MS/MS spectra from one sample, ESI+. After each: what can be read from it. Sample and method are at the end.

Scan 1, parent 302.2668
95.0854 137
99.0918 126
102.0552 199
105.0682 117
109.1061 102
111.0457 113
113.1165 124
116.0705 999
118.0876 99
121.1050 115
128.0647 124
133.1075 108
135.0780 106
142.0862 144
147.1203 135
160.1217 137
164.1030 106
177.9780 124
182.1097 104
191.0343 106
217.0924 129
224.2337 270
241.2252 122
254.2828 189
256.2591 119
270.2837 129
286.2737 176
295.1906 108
Tentative composition C17H36NO3+. Observed at 6.1 min.

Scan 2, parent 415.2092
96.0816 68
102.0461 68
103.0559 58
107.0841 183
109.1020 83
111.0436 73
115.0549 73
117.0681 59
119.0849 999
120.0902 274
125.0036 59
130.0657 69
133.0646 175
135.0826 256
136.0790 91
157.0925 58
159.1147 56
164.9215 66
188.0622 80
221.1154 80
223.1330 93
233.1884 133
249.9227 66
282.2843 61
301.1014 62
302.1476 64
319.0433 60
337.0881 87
The ion is C24H31O6+. A better scan would help confirm this. (p = 0.95). Observed at 5.7 min.
Assigned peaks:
  233.1884: C16H25O+ loss of C8H6O5
  223.1330: C13H19O3+ loss of C11H12O3
  221.1154: C13H17O3+ loss of C11H14O3
  133.0646: C9H9O+
  119.0849: C9H11+
  115.0549: C9H7+
  111.0436: C6H7O2+
  107.0841: C8H11+

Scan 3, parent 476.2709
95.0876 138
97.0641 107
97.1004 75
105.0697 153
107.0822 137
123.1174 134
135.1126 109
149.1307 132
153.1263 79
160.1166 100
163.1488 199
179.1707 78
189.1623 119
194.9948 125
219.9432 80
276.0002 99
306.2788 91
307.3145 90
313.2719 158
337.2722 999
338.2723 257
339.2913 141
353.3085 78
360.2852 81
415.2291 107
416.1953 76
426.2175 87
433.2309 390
Tentatively the lipid LPE 16:0 (C21H44NO7P, [M+Na]+). A better scan would help confirm this. (p = 0.67). Observed at 6.3 min.
Assigned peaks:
  433.2309: C19H39NaO7P+ loss of C2H5N
  313.2719: C19H37O3+ loss of C2H7NNaO4P
  306.2788: C20H36NO+ loss of CH8NaO6P
  189.1623: C14H21+
  153.1263: C10H17O+
  149.1307: C11H17+
  123.1174: C9H15+
  105.0697: C8H9+
  97.1004: C7H13+
  97.0641: C6H9O+

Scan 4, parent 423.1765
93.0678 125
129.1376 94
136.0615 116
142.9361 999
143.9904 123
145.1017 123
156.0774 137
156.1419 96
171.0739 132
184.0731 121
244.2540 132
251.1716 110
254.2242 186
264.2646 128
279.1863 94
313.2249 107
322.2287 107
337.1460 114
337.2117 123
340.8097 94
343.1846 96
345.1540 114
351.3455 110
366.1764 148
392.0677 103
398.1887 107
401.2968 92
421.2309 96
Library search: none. No confident formula. Low-mass fragments fit 145.1017 C11H13+, 129.1376 C7H17N2+. Observed at 5.8 min.

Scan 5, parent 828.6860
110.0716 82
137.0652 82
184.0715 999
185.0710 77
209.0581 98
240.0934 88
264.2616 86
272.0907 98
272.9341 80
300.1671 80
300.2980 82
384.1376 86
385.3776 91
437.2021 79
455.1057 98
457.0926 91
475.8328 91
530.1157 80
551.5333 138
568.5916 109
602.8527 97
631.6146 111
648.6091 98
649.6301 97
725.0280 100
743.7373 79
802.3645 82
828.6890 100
Tentatively the lipid SM 42:3;O2 (C47H91N2O6P, [M+NH4]+). A better scan would help confirm this. (p = 0.67). Observed at 5.5 min.
Assigned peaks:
  828.6890: precursor
  649.6301: C46H81O+ loss of CH14N3O5P
  648.6091: C45H78NO+ loss of C2H17N2O5P
  385.3776: C23H49N2O2+
  300.2980: C17H38N3O+
  300.1671: C10H27N3O5P+
  209.0581: C14H9O2+

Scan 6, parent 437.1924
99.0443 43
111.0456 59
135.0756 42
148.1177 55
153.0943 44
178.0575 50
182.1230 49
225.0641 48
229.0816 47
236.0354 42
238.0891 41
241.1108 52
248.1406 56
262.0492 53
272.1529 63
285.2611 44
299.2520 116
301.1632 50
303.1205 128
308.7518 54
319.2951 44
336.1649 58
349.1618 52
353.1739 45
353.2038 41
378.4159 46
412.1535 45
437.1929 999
Tentative composition C24H30NaO6+. This ion alone may not settle the call. Observed at 6.0 min.

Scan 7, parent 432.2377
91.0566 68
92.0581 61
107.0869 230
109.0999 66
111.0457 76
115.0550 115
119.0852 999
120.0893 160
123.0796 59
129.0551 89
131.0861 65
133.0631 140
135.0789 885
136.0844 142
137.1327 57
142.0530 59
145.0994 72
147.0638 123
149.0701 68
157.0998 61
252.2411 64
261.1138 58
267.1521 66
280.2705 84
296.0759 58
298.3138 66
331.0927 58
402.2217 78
Tentative composition C24H34NO6+. (p = 0.76). Observed at 6.0 min.
Assigned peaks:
  157.0998: C12H13+
  147.0638: C6H11O4+
  137.1327: C10H17+
  135.0789: C9H11O+
  131.0861: C10H11+
  129.0551: C6H9O3+
  123.0796: C8H11O+
  119.0852: C9H11+
  109.0999: C8H13+

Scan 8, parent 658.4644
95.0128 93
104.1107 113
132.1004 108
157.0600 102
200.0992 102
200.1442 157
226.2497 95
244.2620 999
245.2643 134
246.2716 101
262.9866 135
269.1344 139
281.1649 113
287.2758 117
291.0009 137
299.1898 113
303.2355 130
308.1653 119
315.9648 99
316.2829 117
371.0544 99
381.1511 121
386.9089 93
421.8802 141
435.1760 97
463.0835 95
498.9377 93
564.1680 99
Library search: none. No confident formula. Low-mass fragments fit 157.0600 C6H9N2O3+, 95.0128 C5H3O2+. Observed at 5.9 min.

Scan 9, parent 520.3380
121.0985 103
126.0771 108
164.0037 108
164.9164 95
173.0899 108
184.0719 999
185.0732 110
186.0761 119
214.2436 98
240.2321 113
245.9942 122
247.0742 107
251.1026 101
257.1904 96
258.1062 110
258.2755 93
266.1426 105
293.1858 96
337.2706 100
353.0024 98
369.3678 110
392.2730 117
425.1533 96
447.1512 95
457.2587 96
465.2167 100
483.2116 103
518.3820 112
Tentative composition C26H51NO7P+. Observed at 6.3 min.

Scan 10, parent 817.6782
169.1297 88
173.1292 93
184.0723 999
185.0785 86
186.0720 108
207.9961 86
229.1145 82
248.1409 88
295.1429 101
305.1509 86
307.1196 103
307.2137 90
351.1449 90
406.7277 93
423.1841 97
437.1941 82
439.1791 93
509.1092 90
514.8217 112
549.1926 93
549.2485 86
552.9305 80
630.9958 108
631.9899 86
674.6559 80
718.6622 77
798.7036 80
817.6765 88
Probably PC O-38:2, C46H90NO7P, as [M+NH4]+. A better scan would help confirm this. (p = 0.70). Observed at 5.5 min.
Assigned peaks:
  817.6765: precursor
  674.6559: C41H89NO3P+ loss of C5H5NO4
  184.0723: C5H15NO4P+

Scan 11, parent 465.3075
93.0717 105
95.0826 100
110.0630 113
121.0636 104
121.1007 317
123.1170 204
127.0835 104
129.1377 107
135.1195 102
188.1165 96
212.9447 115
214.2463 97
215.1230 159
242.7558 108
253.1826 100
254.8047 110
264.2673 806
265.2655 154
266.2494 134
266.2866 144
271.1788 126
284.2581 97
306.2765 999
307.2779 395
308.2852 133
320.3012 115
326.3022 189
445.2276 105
Tentatively the lipid PE-Cer 20:1;O2 (C22H45N2O6P, [M+H]+). (p = 0.57). Observed at 6.1 min.
Assigned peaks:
  326.3022: C20H40NO2+ loss of C2H6NO4P
  306.2765: C20H36NO+ loss of C2H10NO5P
  284.2581: C17H34NO2+ loss of C5H12NO4P
  271.1788: C10H28N2O4P+ loss of C12H18O2
  264.2673: C18H34N+
  129.1377: C7H17N2+
  123.1170: C9H15+
  121.1007: C9H13+
  121.0636: C8H9O+

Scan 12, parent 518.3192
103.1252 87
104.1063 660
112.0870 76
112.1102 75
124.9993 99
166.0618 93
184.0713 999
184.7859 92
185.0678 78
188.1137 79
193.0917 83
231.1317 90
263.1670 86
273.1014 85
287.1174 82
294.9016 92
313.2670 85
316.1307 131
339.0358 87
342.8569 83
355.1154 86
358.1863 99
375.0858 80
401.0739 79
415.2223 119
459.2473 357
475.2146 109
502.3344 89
Tentatively the lipid LPC 18:3 (C26H48NO7P, [M+H]+). (p = 0.57). Observed at 6.5 min.
Assigned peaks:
  459.2473: C23H40O7P+ loss of C3H9N
  415.2223: C21H36O6P+ loss of C5H13NO
  316.1307: C14H23NO5P+
  184.0713: C5H15NO4P+
  166.0618: C5H13NO3P+
  124.9993: C2H6O4P+
  104.1063: C5H14NO+

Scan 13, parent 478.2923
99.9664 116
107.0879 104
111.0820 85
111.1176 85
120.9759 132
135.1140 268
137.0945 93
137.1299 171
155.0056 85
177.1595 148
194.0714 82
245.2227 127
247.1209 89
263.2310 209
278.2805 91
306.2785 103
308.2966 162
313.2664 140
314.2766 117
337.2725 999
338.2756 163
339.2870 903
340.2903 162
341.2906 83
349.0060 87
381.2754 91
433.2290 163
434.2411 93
Tentative composition C23H45NO7P+. Likely class: Glycerophospholipids. (p = 0.74). Observed at 6.4 min.
Assigned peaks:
  381.2754: C19H42O5P+ loss of C4H3NO2
  339.2870: C21H39O3+ loss of C2H6NO4P
  337.2725: C21H37O3+ loss of C2H8NO4P
  306.2785: C20H36NO+ loss of C3H9O6P
  137.0945: C9H13O+
  111.1176: C8H15+

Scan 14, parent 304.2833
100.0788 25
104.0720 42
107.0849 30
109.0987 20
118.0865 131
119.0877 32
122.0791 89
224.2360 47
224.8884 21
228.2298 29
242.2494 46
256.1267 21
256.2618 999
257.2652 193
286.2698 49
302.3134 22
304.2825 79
The ion is C17H38NO3+. A better scan would help confirm this. (p = 0.93). Observed at 6.0 min.
Assigned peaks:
  304.2825: precursor
  256.2618: C16H34NO+ loss of CH4O2
  224.2360: C15H30N+ loss of C2H8O3
  118.0865: C5H12NO2+ loss of C12H26O

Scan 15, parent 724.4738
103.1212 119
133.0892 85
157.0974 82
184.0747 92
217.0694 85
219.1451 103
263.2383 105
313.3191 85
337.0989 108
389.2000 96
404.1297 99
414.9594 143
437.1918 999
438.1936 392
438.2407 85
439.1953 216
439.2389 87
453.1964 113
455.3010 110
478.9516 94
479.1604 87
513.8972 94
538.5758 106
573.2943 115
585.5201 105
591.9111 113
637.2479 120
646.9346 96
Tentative composition C41H67NNaO8+. This ion alone may not settle the call. Observed at 5.9 min.

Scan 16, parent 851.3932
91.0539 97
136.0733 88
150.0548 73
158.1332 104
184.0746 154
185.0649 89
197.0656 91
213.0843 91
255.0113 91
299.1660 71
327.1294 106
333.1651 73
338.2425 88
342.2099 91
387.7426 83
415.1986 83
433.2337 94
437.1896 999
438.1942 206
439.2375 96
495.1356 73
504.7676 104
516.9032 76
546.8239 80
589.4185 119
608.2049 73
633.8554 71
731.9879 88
Tentative composition C48H60NaO12+. A better scan would help confirm this. (p = 0.76). Observed at 5.8 min.
Assigned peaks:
  415.1986: C29H28NaO+
  333.1651: C17H26NaO5+
  327.1294: C12H23O10+
  197.0656: C6H13O7+
  185.0649: C5H13O7+
  91.0539: C7H7+

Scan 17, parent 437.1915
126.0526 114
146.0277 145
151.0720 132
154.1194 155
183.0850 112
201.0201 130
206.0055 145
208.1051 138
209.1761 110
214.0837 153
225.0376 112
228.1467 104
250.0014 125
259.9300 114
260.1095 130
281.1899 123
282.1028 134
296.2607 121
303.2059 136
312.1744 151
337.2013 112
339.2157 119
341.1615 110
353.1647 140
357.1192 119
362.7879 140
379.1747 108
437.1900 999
Tentative composition C24H30NaO6+. This ion alone may not settle the call. Observed at 5.6 min.

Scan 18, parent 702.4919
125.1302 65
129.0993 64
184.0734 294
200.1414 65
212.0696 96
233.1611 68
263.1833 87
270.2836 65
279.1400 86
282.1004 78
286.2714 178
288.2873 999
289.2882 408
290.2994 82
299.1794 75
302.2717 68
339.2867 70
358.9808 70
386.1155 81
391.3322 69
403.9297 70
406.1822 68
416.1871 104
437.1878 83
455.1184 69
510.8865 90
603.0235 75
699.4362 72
Tentative composition C41H68NO8+. A better scan would help confirm this. (p = 0.65). Observed at 5.9 min.
Assigned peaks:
  406.1822: C21H28NO7+
  391.3322: C29H43+
  339.2867: C21H39O3+
  299.1794: C23H23+
  288.2873: C17H38NO2+
  286.2714: C17H36NO2+
  263.1833: C13H27O5+
  212.0696: C13H10NO2+
  200.1414: C14H18N+
  184.0734: C9H12O4+•

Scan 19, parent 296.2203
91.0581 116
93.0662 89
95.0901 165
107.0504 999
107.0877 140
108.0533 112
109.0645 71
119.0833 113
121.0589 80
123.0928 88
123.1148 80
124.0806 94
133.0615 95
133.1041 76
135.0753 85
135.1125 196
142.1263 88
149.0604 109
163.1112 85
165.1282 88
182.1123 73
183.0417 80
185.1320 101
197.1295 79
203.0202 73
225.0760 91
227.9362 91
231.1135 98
The ion is C17H30NO3+. Observed at 6.4 min.

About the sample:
Organism or sample type: Homo sapiens
MS platform: maXis
Sample: clinical group: cystic fibrosis; material: cystic fibrosis sputum; treatment: culture in medium at set pH; dose: pH 7
Dataset: WinCF pH Experiment Dec 2015
Accession: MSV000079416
